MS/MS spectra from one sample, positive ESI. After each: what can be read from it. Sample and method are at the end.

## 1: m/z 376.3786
85.1016 274 C6H13+
97.1025 511 C7H13+
99.1167 339 C7H15+
113.1340 295
117.0895 657 C6H13O2+
135.1026 247 C6H15O3+
141.1625 261 C10H21+
156.1802 254
169.1944 393 C12H25+
226.2564 281
283.3002 999 C19H39O+ (C3H11NO2 lost)
284.3042 332
359.3530 613 C22H47O3+ (NH3 lost)
360.3517 569
ID: C22H50NO3+; most likely C22H46O3 as [M+NH4]+. No structure assigned. A better scan would help confirm this. It comes off at 9.0 min.
Structure candidates for C22H46O3 [M+NH4]+, most likely first: 2-(2-octadecoxyethoxy)ethanol, CCCCCCCCCCCCCCCCCCOCCOCCO: 39% | 2-[2-(16-methylheptadecoxy)ethoxy]ethanol, CC(C)CCCCCCCCCCCCCCCOCCOCCO: 3% | not listed: 58%

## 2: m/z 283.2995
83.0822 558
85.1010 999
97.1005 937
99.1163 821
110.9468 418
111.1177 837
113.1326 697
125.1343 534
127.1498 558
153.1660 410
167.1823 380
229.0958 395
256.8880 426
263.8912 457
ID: C19H39O+; most likely C19H38O as [M+H]+. No structure assigned. Much of the strong signal is not assigned to this ion. It comes off at 9.0 min.

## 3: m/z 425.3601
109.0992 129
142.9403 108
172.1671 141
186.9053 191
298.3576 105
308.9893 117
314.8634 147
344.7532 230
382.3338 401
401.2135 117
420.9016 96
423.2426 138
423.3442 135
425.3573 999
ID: Ion formula probably C24H50NaO4+. This ion alone may not settle the call. It comes off at 9.0 min.

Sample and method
Species named by the depositors: Homo sapiens
Instrument: maXis
Material: personal beauty product
Method: UPLC-Q-TOF maXis positive mode
Project: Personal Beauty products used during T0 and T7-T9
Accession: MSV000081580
